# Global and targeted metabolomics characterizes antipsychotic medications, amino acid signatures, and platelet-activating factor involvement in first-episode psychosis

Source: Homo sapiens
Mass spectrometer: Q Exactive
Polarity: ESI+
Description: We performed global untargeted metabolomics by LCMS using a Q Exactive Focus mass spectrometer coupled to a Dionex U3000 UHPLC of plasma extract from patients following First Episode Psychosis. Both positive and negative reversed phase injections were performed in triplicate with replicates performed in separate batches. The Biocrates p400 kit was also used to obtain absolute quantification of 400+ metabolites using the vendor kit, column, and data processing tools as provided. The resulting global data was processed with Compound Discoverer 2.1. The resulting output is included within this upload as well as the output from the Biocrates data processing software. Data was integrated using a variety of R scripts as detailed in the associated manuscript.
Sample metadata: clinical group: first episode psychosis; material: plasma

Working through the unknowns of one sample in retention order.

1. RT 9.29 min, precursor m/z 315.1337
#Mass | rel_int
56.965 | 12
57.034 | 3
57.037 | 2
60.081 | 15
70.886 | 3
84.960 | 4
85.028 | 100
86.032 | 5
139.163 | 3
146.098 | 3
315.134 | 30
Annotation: Ion formula C17H19N2O4+; adduct and structure open. This scan alone may not settle the call. Confidence 0.96.
Annotated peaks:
- m/z 60.081 C3H10N+
- m/z 85.028 C4H5O2+
- m/z 315.134 C17H19N2O4+ (precursor)

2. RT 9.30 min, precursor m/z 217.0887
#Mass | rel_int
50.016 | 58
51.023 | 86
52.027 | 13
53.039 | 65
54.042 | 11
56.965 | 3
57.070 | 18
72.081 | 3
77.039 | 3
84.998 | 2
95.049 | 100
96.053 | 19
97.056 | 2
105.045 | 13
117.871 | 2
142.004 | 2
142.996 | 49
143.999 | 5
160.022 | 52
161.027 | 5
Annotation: By mass alone: 95.049 C6H7O+, 57.070 C4H9+, 53.039 C4H5+, 51.023 C4H3+. Ranked ion formulas (unconfirmed): C10H17O3S+ 0.17.

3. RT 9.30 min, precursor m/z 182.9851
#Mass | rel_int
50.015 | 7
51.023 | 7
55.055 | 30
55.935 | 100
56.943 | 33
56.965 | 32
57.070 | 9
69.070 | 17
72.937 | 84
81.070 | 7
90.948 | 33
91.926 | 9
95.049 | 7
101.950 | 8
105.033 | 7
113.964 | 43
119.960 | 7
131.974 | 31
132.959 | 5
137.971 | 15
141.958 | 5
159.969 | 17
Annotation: Likely inorganic or metal-containing ion. Confidence 0.80.

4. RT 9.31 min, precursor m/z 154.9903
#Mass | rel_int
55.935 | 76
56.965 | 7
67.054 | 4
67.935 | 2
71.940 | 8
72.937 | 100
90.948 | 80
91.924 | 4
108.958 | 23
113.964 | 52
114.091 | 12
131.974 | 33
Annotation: Likely inorganic or metal-containing ion. Confidence 0.80.

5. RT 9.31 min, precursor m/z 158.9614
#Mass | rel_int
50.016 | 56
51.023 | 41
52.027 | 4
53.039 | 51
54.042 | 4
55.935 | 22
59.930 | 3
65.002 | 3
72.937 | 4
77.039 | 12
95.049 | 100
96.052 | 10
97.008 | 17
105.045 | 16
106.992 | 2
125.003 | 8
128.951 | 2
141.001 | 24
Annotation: No annotation.

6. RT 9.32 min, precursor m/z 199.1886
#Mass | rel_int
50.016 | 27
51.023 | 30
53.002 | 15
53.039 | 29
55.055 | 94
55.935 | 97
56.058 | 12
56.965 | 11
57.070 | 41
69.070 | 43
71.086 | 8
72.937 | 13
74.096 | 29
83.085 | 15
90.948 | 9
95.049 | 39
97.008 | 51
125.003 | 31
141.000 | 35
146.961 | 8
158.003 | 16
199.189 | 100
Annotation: Ion C12H24NO+, likely [M+H]+ of C12H23NO; structure open. The selected precursor is its M+1 isotope peak. Confidence 0.92.

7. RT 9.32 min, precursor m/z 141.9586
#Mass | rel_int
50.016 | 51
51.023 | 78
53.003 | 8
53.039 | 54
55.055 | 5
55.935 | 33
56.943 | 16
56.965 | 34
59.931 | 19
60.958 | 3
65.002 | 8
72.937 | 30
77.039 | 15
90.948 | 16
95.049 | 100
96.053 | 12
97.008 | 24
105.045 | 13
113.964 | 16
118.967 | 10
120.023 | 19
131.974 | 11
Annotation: Reads as iron adduct ion (FeC3H4NO2+). Confidence 0.97.

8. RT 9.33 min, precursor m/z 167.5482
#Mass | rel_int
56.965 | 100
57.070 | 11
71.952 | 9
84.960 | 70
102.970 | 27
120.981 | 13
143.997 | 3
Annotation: Likely inorganic or metal-containing ion. Confidence 0.80.
